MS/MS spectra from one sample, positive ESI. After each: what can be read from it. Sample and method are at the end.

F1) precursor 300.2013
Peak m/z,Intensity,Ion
283.2067,145,
238.1783,140,
236.1199,121,
220.1668,138,
210.1849,160,
177.1114,117,
175.1472,171,
133.0856,537,C6H13O3+ from *CCOCCOCCO
107.0695,163,C4H11O3+ from *OCCOCCO
95.0857,183,C7H11+
89.0597,999,C4H9O2+ from *CCOCCO
83.0827,127,
81.0690,165,C6H9+
45.0344,984,
Identity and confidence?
Likely Hexaethylene glycol, OCCOCCOCCOCCOCCOCCO (C12H26O7, [M+NH4]+). Estimated probability 0.86. Observed at 4799 s.
Possible structures for C12H26O7 [M+NH4]+ (probability): Hexaethylene glycol, OCCOCCOCCOCCOCCOCCO (0.86) | none of these (0.14)

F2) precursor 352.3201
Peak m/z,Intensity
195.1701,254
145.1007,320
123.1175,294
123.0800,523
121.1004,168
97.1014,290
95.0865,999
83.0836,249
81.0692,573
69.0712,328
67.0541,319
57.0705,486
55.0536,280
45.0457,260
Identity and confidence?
The ion is C22H42NO2+. Observed at 4800 s.

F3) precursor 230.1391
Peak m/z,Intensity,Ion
230.1399,999,precursor
189.1115,48,
153.0927,37,
149.0818,60,C7H9N4+ (C5H7N lost)
148.0863,69,C8H10N3+ (C4H6N2 lost)
137.0980,54,
124.0865,149,C6H10N3+ (C6H6N2 lost)
109.0481,40,
82.0646,111,C5H8N+ (C7H8N4 lost)
71.0857,51,C5H11+ (C7H5N5 lost)
66.0342,64,C4H4N+ (C8H12N4 lost)
62.0606,74,
58.0661,54,
42.0338,91,C2H4N+ (C10H12N4 lost)
Annotation?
Best ion formula, uncertain: C12H16N5+. Estimated probability 0.67. Observed at 4807 s.

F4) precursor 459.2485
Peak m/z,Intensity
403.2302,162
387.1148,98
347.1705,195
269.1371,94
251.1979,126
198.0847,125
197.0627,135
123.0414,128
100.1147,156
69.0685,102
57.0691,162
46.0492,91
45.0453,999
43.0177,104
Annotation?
Low-mass fragments fit 57.0691 C4H9+, 43.0177 C2H3O+. Observed at 4809 s.

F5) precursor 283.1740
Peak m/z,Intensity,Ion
266.1130,51,
246.0087,61,
177.1101,63,
177.0858,77,
169.1156,37,
154.0847,85,
139.1086,103,
133.0845,140,
109.0996,41,
106.0623,52,
89.0598,688,C4H9O2+ (C8H18O5 lost)
59.0489,50,C3H7O+
57.0698,101,C4H9+
45.0341,999,C2H5O+
What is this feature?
Tentatively Hexaethylene glycol, OCCOCCOCCOCCOCCOCCO (C12H26O7, [M+H]+). This ion alone may not settle the call. Estimated probability 0.52. Observed at 4810 s.

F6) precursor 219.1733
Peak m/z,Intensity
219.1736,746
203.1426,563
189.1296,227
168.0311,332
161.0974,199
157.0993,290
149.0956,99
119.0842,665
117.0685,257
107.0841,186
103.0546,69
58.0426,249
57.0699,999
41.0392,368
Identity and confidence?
Best ion formula, uncertain: C15H23O+. Observed at 4816 s.

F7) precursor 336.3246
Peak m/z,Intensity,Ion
319.3002,325,C22H39O+ (NH3 lost)
252.2289,345,
135.1162,460,C10H15+
111.1163,619,C8H15+
109.1002,641,C8H13+
97.1000,315,C7H13+
97.0669,400,
95.0853,999,C7H11+
89.0601,412,
85.0647,434,C5H9O+
83.0852,302,C6H11+
81.0697,775,C6H9+
69.0696,955,C5H9+
67.0554,633,
Best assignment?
The ion is C22H42NO+. Estimated probability 0.97. Observed at 4817 s.

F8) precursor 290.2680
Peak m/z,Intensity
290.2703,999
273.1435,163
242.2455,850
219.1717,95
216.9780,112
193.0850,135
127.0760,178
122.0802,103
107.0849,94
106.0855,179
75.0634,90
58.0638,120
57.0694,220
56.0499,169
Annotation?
Best ion formula, uncertain: C16H36NO3+. This spectrum alone may not be enough to confirm it. Observed at 4821 s.

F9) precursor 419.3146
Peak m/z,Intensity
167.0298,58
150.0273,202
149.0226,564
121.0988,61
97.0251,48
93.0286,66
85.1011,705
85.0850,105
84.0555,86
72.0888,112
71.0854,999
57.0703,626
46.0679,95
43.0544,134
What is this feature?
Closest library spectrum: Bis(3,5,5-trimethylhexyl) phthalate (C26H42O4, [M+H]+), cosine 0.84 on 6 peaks; too weak to name it. Ranked ion formulas (unconfirmed): C26H43O4+ (52% of fragment height). Under C26H43O4+: fragments: 149.0226 C8H5O3+, 85.1011 C6H13+, 71.0854 C5H11+, 57.0703 C4H9+, 43.0544 C3H7+. Observed at 4827 s.

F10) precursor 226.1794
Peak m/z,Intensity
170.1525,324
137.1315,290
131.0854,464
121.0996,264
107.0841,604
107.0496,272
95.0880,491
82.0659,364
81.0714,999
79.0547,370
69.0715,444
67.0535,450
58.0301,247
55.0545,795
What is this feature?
The ion is C13H24NO2+. Observed at 4830 s.

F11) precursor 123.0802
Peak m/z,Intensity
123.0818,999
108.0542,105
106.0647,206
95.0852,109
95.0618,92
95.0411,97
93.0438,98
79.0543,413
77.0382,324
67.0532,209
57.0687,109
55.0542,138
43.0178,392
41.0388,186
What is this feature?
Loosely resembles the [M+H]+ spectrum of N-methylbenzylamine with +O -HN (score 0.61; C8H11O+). Ranked ion formulas (unconfirmed): C8H11O+ (61% of fragment height). The first would be C8H10O as [M+H]+. Under C8H11O+: fragment formulas: 95.0852 C7H11+, 79.0543 C6H7+, 77.0382 C6H5+, 67.0532 C5H7+, 55.0542 C4H7+, 43.0178 C2H3O+, 41.0388 C3H5+. Losses from the precursor: CO to 95.0852, C2H6O to 77.0382. Observed at 4831 s.

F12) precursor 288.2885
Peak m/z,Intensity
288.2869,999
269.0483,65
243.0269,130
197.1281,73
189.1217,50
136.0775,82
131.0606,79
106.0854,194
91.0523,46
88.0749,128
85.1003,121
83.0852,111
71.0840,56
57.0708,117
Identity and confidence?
Low-mass fragments fit 106.0854 C4H12NO2+, 88.0749 C4H10NO+, 85.1003 C6H13+, 83.0852 C6H11+, 57.0708 C4H9+. Observed at 4832 s.

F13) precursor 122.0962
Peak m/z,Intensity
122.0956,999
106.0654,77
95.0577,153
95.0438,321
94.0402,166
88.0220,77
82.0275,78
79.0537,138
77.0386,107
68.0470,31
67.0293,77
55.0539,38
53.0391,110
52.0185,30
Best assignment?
Ion C8H12N+, likely [M+H]+ of C8H11N; structure open. Observed at 4833 s.

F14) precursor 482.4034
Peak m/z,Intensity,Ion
361.9478,76,
283.1732,999,C12H27O7+ (C13H29N lost)
240.2308,177,C15H30NO+
239.1489,152,C10H23O6+
178.1129,77,
177.1084,99,
149.1297,76,
133.0858,341,
123.1159,81,C9H15+
123.0758,77,
89.0580,378,
85.0954,126,
57.0706,81,C4H9+
45.0326,200,C2H5O+
What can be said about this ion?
Best ion formula, uncertain: C25H56NO7+. This spectrum alone may not be enough to confirm it. Estimated probability 0.65. Observed at 4834 s.
Possible structures for C25H52O7 [M+NH4]+ (probability): CCCCCCCCCCCCCOCCOCCOCCOCCOCCOCCO (0.16) | CCCCCCCCCCCC(C)OCCOCCOCCOCCOCCOCCO (in silico) (0.06) | none of these (0.78)

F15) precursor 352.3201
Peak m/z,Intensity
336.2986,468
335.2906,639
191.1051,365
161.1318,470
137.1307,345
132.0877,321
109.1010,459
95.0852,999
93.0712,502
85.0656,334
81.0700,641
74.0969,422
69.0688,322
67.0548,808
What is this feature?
Best ion formula, uncertain: C22H42NO2+. Observed at 4835 s.

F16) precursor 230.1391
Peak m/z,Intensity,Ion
230.1391,999,precursor
215.0771,34,
189.1117,151,
149.0839,136,
148.0869,111,C8H10N3+ (C4H6N2 lost)
124.0877,413,C6H10N3+ (C6H6N2 lost)
107.0596,183,C6H7N2+ (C6H9N3 lost)
82.0652,105,C5H8N+ (C7H8N4 lost)
79.0547,58,C6H7+ (C6H9N5 lost)
66.0348,48,
62.0607,53,
58.0658,60,C3H8N+ (C9H8N4 lost)
44.0500,54,C2H6N+ (C10H10N4 lost)
42.0344,75,C2H4N+ (C10H12N4 lost)
Best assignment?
Best ion formula, uncertain: C12H16N5+. Estimated probability 0.62. Observed at 4838 s.

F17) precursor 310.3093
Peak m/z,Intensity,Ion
293.2826,481,C20H37O+ (NH3 lost)
149.1347,602,
125.0961,830,C8H13O+ (C12H27N lost)
114.0889,533,
111.1148,473,
100.0749,888,C5H10NO+
97.1004,703,C7H13+
95.0858,867,C7H11+
85.1016,511,C6H13+
83.0856,905,C6H11+
69.0712,901,
57.0691,565,C4H9+
55.0548,441,C4H7+
43.0550,999,C3H7+
What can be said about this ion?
Tentatively the lipid FA 20:1 amide (C20H39NO, [M+H]+). Estimated probability 0.58. Observed at 4847 s.

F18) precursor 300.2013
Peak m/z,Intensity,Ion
284.1698,64,C11H26NO7+ (CH4 lost)
283.1740,60,C12H27O7+ (NH3 lost)
210.1771,33,
136.1204,96,
133.0848,302,C6H13O3+ from *CCOCCOCCO
126.9511,50,
107.0570,38,
97.0634,49,
89.0602,999,C4H9O2+ from *CCOCCO
81.0702,31,
72.0432,30,
46.0381,82,
45.0343,788,C2H5O+
43.0194,50,
What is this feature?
Likely Hexaethylene glycol, OCCOCCOCCOCCOCCOCCO (C12H26O7, [M+NH4]+). Estimated probability 0.89. Observed at 4850 s.
Possible structures for C12H26O7 [M+NH4]+ (probability): Hexaethylene glycol, OCCOCCOCCOCCOCCOCCO (0.89) | none of these (0.11)

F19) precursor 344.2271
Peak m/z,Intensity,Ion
342.3201,22,
327.1980,81,
309.1985,75,
267.1627,32,
210.1859,36,
177.1089,108,
175.0953,36,
163.1113,121,C11H15O+ (C3H19NO7 lost)
151.1064,26,
135.1160,78,C10H15+
133.0858,686,C6H13O3+
89.0600,937,C4H9O2+
88.0769,75,
45.0345,999,
Annotation?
Best ion formula, uncertain: C14H34NO8+. This spectrum alone may not be enough to confirm it. Estimated probability 0.68. Observed at 4852 s.

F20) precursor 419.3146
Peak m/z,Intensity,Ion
167.0316,67,
157.0824,47,
149.0218,999,
139.0734,36,
97.0630,41,
95.0859,55,C7H11+
85.1017,440,C6H13+
71.0858,924,C5H11+
59.0111,43,
58.0738,68,
57.0706,378,C4H9+
57.0334,45,C3H5O+
45.0452,75,
43.0553,307,
What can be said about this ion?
Best ion formula, uncertain: C26H43O4+. This spectrum alone may not be enough to confirm it. Estimated probability 0.67. Observed at 4862 s.

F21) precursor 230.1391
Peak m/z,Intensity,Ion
230.1383,999,precursor
213.2388,18,
213.1062,10,
189.1110,68,
172.0856,19,C10H10N3+ (C2H6N2 lost)
155.1870,11,
149.0856,50,
148.0856,299,
125.0916,25,
124.0861,263,C6H10N3+ (C6H6N2 lost)
107.0601,177,C6H7N2+ (C6H9N3 lost)
82.0654,115,C5H8N+ (C7H8N4 lost)
66.0341,48,C4H4N+ (C8H12N4 lost)
42.0332,21,C2H4N+ (C10H12N4 lost)
Identity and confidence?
The ion is C12H16N5+. Class: Diazines. Estimated probability 0.94. Observed at 4871 s.

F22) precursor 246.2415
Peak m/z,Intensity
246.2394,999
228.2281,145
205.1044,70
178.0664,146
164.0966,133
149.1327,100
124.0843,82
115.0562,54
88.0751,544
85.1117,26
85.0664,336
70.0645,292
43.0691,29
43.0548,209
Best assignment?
Low-mass fragments fit 88.0751 C4H10NO+, 43.0548 C3H7+. Observed at 4875 s.

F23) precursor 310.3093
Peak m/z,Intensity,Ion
310.3094,555,precursor
125.0967,626,C8H13O+ (C12H27N lost)
121.1003,615,C9H13+ (C11H27NO lost)
111.0812,814,C7H11O+ (C13H29N lost)
100.0762,585,C5H10NO+
97.1012,864,C7H13+
97.0644,643,C6H9O+
95.0861,689,C7H11+
86.0965,617,C5H12N+
83.0855,584,C6H11+
69.0695,999,C5H9+
60.0445,615,C2H6NO+
57.0703,887,C4H9+
55.0552,883,
Identity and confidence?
Tentatively the lipid FA 20:1 amide (C20H39NO, [M+H]+). Estimated probability 0.55. Observed at 4879 s.

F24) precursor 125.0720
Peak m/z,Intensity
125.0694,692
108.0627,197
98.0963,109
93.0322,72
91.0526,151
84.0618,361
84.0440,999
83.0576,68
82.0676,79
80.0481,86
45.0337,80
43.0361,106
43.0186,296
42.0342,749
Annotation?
Low-mass fragments fit 84.0440 C4H6NO+, 45.0337 C2H5O+, 43.0186 C2H3O+, 42.0342 C2H4N+. Commonly read as 84.0440 (glutamate or glutamine fragment), though other structures fit. Observed at 4881 s.

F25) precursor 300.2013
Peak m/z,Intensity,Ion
283.1759,119,C12H27O7+ (NH3 lost)
282.1407,210,
227.2062,58,
210.1869,180,
195.0770,129,
156.1018,95,C8H14NO2+ (C4H16O5 lost)
139.1113,84,C9H15O+ (C3H15NO6 lost)
133.0855,515,C6H13O3+ from *CCOCCOCCO
131.0829,77,
114.0660,113,
98.0587,154,
89.0604,916,C4H9O2+ from *CCOCCO
73.0399,90,
45.0343,999,C2H5O+
Which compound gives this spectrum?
Likely Hexaethylene glycol, OCCOCCOCCOCCOCCOCCO (C12H26O7, [M+NH4]+). Estimated probability 0.86. Observed at 4883 s.
Possible structures for C12H26O7 [M+NH4]+ (probability): Hexaethylene glycol, OCCOCCOCCOCCOCCOCCO (0.86) | none of these (0.14)

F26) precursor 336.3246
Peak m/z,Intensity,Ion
301.2881,518,C22H37+ (H2O + NH3 lost)
209.1899,259,C14H25O+ (C8H17N lost)
149.1308,479,
123.1165,639,C9H15+
109.1004,674,C8H13+
97.1016,367,C7H13+
95.0854,999,C7H11+
83.0868,679,
81.0702,837,C6H9+
71.0858,483,C5H11+
69.0707,707,C5H9+
67.0532,260,C5H7+
43.0558,272,
43.0184,619,C2H3O+
Identity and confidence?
Best ion formula, uncertain: C22H42NO+. Estimated probability 0.57. Observed at 4883 s.

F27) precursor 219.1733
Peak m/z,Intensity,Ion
219.1723,387,precursor
203.1413,307,
161.1559,19,
161.1332,106,
149.1347,42,
145.1022,72,
142.0179,22,
119.0858,12,
111.0794,68,C7H11O+ (C8H12 lost)
102.0876,34,
69.0668,39,
57.0698,999,C4H9+ (C11H14O lost)
55.0512,72,
41.0401,12,
Annotation?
Best ion formula, uncertain: C15H23O+. This spectrum alone may not be enough to confirm it. Estimated probability 0.81. Observed at 4884 s.
Possible structures for C15H22O [M+H]+ (probability): C=C1C=C(C(C)(C)C)C(=O)C(C(C)(C)C)=C1 (0.13) | 3,5-Di-tert-butylbenzaldehyde, CC(C)(C)c1cc(C=O)cc(C(C)(C)C)c1 (0.04) | none of these (0.83)

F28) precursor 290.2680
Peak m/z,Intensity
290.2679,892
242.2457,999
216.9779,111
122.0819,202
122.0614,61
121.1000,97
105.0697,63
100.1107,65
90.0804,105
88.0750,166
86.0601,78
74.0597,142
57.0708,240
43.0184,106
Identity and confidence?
The ion is C16H36NO3+. A better scan would help confirm this. Observed at 4889 s.

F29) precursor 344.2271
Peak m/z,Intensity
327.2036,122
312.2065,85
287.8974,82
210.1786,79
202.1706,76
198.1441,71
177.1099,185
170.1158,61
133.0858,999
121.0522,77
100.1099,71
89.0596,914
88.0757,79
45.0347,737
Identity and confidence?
Low-mass fragments fit 89.0596 C4H9O2+, 88.0757 C4H10NO+. Commonly read as 89.0596 (polyethylene glycol unit), though other structures fit. Observed at 4889 s.

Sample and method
Organism: Homo sapiens
Acquired on: 6545 Q-TOF LC/MS
Study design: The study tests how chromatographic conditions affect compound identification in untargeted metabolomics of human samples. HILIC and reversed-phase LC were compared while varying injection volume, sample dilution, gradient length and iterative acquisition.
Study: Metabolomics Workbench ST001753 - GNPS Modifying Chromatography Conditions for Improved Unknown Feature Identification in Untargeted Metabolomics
Keywords: GNPS
